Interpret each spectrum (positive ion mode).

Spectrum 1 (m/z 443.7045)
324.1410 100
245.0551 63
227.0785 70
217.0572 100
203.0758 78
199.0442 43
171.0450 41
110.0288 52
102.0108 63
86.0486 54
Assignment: Not annotated. RT = 2.6 min

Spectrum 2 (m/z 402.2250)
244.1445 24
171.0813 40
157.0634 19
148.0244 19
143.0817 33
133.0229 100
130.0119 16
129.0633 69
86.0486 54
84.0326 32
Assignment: No annotation. RT = 1.7 min

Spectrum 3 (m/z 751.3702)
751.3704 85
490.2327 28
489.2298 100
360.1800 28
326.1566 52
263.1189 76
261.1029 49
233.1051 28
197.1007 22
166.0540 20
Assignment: Tentative composition C38H51N6O10+. This spectrum alone may not be enough to confirm it. RT = 3.1 min.
Peaks: 263.1189 C17H15N2O+ | 751.3704 C38H51N6O10+ (precursor)
Chance of each structure for C38H50N6O10 [M+H]+: CC(C)C(NC(=O)C1CCCN1C(=O)C(N)Cc1ccc(O)cc1)C(=O)NC(CCC(=O)O)C(=O)N1CCCC1C(=O)NC(Cc1ccccc1)C(=O)O (0.35) | other (0.65)

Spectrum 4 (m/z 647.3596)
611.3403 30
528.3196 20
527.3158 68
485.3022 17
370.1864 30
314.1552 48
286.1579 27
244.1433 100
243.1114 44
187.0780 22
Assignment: Neutral losses: 2 H2O to 611.3403, C6H10O5 to 485.3022. RT = 2.2 min

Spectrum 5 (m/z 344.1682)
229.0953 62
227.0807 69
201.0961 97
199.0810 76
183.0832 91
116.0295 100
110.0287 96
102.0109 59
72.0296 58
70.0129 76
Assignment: Unassigned. RT = 1.1 min

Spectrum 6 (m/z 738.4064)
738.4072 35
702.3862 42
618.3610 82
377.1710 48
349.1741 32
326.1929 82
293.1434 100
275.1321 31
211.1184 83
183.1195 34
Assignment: Neutral losses: 2 H2O to 702.3862. RT = 3.0 min

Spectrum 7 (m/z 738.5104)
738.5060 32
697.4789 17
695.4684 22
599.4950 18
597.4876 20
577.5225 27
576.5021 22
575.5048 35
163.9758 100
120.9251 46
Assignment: Tentatively the lipid PE 36:5 (C41H72NO8P, [M+H]+). RT = 6.1 min.
Peaks: 163.9758 C3H3NO5P+ | 575.5048 C37H67O4+ | 597.4876 C39H65O4+ | 695.4684 C39H68O8P+ loss of C2H5N | 697.4789 C39H70O8P+ loss of C2H3N | 738.5060 C41H73NO8P+ (precursor)

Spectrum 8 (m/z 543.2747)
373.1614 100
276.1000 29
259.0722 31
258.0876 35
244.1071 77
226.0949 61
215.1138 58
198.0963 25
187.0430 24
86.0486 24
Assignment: Ranked ion formulas (unconfirmed): C26H43N2O8S+ (score 0.08, explains 92%). RT = 2.3 min

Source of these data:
Mass spectrometer: impact HD
This injection: medium: DSMZ medium 535; setting: growth temperature 30 C; run type: medium control; extract: water
Title: Untargeted LC-MS/MS bacterial exometabolome
